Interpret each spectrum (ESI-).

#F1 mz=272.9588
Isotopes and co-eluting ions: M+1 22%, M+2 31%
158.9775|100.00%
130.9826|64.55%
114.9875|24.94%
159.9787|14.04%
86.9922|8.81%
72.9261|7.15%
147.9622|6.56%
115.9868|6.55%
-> Likely inorganic or metal-containing ion. RT 184 s. CE 40.

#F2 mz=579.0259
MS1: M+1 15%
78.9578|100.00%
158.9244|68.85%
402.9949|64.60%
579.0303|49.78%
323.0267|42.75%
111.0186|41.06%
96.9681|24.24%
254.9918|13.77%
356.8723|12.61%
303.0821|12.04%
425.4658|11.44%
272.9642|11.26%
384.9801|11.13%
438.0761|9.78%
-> [M-H]- of C15H22N2O18P2; probably Uridine 5'-diphosphoglucuronic acid, O=C(O)C1OC(OP(=O)(O)OP(=O)(O)OCC2OC(n3ccc(=O)[nH]c3=O)C(O)C2O)C(O)C(O)C1O or a near isomer. Likely class: Pyrimidine nucleotides. RT 184 s. CE 40.
Assigned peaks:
- 78.9578 = O3P-
- 96.9681 = H2O4P-
- 111.0186 = C4H3N2O2-
- 272.9642 = C5H6O11P-
- 402.9949 = C14H13O10P2-
Structure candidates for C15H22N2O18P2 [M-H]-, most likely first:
- Uridine 5'-diphosphoglucuronic acid, O=C(O)C1OC(OP(=O)(O)OP(=O)(O)OCC2OC(n3ccc(=O)[nH]c3=O)C(O)C2O)C(O)C(O)C1O: 0.88
- none of these: 0.12

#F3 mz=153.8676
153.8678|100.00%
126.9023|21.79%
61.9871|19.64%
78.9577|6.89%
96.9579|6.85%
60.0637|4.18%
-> Likely inorganic or metal-containing ion. RT 186 s. CE 40.

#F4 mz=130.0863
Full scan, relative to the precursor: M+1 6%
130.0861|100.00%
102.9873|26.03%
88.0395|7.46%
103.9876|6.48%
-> Ion formula probably C6H12NO2-. RT 188 s. CE 40.

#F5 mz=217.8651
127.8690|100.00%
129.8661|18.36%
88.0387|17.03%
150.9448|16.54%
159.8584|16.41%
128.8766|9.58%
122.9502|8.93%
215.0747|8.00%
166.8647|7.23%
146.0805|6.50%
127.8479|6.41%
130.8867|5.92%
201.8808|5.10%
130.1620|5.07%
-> Likely inorganic or metal-containing ion. RT 189 s. CE 40.

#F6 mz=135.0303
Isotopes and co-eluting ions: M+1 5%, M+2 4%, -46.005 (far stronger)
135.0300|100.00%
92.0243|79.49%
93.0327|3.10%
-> Composition C5H3N4O-; not identified further. Likely class: Imidazopyrimidines. This scan alone may not settle the call. RT 187 s. CE 40.
Assigned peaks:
- 92.0243 = C4H2N3-
- 135.0300 = precursor

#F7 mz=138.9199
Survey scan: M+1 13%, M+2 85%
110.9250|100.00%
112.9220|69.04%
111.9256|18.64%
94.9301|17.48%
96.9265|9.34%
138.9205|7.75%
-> Likely inorganic or metal-containing ion. RT 186 s. CE 40.

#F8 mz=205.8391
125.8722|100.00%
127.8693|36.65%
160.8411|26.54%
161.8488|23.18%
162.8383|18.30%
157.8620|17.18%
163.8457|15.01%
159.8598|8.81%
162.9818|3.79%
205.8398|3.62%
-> Likely inorganic or metal-containing ion. RT 187 s. CE 40.

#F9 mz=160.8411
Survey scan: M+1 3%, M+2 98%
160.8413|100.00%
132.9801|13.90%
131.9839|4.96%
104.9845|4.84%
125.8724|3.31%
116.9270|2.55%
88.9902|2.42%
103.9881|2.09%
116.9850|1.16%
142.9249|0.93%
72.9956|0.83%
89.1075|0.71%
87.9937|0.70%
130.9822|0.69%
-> Likely inorganic or metal-containing ion. RT 188 s. CE 40.

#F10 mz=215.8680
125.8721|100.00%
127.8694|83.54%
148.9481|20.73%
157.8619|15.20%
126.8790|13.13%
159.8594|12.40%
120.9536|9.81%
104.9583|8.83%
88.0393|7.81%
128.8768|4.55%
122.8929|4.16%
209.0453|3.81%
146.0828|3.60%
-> Likely inorganic or metal-containing ion. RT 186 s. CE 40.

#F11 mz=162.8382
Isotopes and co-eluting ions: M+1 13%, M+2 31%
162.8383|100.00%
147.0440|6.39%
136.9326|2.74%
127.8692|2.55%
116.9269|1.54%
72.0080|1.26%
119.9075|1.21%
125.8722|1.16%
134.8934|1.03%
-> Likely inorganic or metal-containing ion. RT 185 s. CE 40.

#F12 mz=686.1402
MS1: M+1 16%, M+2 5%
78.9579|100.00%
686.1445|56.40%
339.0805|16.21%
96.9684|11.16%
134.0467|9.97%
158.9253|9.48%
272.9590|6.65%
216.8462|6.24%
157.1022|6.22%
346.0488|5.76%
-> No formula scored well. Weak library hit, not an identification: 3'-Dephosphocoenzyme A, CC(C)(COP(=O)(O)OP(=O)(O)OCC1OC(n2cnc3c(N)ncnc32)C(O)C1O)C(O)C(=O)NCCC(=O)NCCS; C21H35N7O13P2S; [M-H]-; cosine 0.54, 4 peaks. RT 183 s. CE 40.

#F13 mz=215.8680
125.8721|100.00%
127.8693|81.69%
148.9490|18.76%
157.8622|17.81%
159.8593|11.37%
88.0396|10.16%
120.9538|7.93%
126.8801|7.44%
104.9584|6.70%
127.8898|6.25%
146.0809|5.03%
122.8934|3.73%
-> Likely inorganic or metal-containing ion. RT 183 s. CE 40.

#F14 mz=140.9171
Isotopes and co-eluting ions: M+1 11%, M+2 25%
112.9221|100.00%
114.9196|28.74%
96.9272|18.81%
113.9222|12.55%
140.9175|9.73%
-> Likely inorganic or metal-containing ion. RT 187 s. CE 40.

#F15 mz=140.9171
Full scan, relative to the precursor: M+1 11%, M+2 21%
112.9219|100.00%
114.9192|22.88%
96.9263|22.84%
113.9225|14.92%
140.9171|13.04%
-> Likely inorganic or metal-containing ion. RT 184 s. CE 40.

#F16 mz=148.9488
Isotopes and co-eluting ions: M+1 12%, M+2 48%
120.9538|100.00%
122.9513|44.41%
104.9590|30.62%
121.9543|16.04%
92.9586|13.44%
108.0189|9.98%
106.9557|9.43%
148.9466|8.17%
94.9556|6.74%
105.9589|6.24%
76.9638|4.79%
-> Likely inorganic or metal-containing ion. RT 188 s. CE 40.

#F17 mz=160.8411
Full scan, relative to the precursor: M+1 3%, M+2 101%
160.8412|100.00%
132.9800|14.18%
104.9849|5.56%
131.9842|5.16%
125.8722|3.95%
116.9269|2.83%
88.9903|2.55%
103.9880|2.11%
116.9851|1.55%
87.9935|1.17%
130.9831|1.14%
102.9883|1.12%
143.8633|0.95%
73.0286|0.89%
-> Likely inorganic or metal-containing ion. RT 185 s. CE 40.

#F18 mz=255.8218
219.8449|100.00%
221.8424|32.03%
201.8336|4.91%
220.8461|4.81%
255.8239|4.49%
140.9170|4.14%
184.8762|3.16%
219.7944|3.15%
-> Likely inorganic or metal-containing ion. RT 188 s. CE 40.

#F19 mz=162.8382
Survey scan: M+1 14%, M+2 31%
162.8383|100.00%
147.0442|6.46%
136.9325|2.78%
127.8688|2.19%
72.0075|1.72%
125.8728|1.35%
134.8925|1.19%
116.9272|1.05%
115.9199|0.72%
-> Likely inorganic or metal-containing ion. RT 189 s. CE 40.

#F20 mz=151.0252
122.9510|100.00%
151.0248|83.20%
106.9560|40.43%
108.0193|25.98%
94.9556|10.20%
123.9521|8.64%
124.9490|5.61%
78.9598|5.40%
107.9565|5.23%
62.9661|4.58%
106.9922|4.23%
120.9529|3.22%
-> Likely inorganic or metal-containing ion. The spectrum may be mixed. RT 185 s. CE 40.

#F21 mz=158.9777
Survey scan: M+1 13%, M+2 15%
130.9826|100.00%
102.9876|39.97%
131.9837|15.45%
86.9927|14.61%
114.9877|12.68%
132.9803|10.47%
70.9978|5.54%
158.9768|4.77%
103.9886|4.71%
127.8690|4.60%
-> Precursor loses CO to 130.9826, CO2 to 114.9877. No formula scored well. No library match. RT 183 s. CE 40.

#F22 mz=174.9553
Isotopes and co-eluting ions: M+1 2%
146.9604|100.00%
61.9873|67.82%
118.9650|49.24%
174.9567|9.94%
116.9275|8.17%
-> Likely inorganic or metal-containing ion. RT 186 s. CE 40.

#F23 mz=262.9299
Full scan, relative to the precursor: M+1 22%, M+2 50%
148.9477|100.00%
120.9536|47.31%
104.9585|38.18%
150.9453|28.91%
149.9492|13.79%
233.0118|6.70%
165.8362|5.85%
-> Likely inorganic or metal-containing ion. RT 188 s. CE 40.

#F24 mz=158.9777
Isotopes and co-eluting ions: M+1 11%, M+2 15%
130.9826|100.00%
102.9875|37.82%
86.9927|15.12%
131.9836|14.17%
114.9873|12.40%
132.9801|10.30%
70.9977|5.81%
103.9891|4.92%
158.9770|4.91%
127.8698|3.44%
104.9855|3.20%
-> Precursor loses CO to 130.9826, CO2 to 114.9873. No formula scored well. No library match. RT 186 s. CE 40.

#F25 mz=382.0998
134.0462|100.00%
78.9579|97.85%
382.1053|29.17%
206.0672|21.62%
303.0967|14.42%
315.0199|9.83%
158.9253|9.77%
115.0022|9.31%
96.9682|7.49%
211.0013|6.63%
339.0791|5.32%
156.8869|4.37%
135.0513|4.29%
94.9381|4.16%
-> [M-H]- of C14H17N5O8; best candidate, uncertain: S-N6-succinyladenosine, O=C(O)CC(Nc1ncnc2c1ncn2C1OC(CO)C(O)C1O)C(=O)O. The spectrum may be mixed. RT 188 s. CE 40.
Assigned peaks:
- 115.0022 = C4H3O4-
- 134.0462 = C5H4N5-
- 206.0672 = C8H8N5O2-
Structure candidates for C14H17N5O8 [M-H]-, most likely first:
- S-N6-succinyladenosine, O=C(O)CC(Nc1ncnc2c1ncn2C1OC(CO)C(O)C1O)C(=O)O: 0.67
- none of these: 0.33

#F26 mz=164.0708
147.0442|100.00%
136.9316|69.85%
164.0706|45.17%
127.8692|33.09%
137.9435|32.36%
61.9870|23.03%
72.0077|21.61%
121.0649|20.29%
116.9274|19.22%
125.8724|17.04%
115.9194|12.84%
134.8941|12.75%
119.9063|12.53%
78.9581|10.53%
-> Ion formula probably C9H10NO2-. The call may need more than this one scan. The spectrum may be mixed. RT 185 s. CE 40.

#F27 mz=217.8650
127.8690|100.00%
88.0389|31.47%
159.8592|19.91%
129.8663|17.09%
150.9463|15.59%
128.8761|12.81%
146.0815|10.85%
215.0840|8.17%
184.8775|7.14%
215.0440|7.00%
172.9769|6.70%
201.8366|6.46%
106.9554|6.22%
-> Likely inorganic or metal-containing ion. RT 185 s. CE 40.

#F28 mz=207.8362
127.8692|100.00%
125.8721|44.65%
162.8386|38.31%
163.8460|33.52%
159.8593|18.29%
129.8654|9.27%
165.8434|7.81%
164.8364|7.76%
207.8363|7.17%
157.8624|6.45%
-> Likely inorganic or metal-containing ion. RT 188 s. CE 40.

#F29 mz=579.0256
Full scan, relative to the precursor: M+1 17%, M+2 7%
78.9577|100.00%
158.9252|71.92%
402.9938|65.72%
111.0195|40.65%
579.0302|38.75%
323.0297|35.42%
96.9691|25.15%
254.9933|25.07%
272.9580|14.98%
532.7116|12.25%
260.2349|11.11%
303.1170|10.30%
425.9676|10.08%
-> [M-H]- of C15H22N2O18P2; probably Uridine 5'-diphosphoglucuronic acid, O=C(O)C1OC(OP(=O)(O)OP(=O)(O)OCC2OC(n3ccc(=O)[nH]c3=O)C(O)C2O)C(O)C(O)C1O or a near isomer. Likely class: Pyrimidine nucleotides. RT 188 s. CE 40.
Assigned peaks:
- 78.9577 = O3P-
- 96.9691 = H2O4P-
- 111.0195 = C4H3N2O2-
- 303.1170 = C12H19N2O7-
- 323.0297 = C14H12O7P-
- 402.9938 = C9H13N2O12P2-
Structure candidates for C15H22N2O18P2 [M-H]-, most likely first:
- Uridine 5'-diphosphoglucuronic acid, O=C(O)C1OC(OP(=O)(O)OP(=O)(O)OCC2OC(n3ccc(=O)[nH]c3=O)C(O)C2O)C(O)C(O)C1O: 0.90
- none of these: 0.10

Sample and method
Species: Homo sapiens
Mass spectrometer: Thermo Q Exactive HF-X Orbitrap
Genotype: non-targeting control shRNA
Method: negative ion mode
Material: gastric cancer cells
Strain: SNU-668 Erastin-resistant
Sample: sample source: NC3; chromatography: Reversed phase; ACQUITY UPLC HSS T3 (100 x 2.1 mm, 1.8 µm)
Project: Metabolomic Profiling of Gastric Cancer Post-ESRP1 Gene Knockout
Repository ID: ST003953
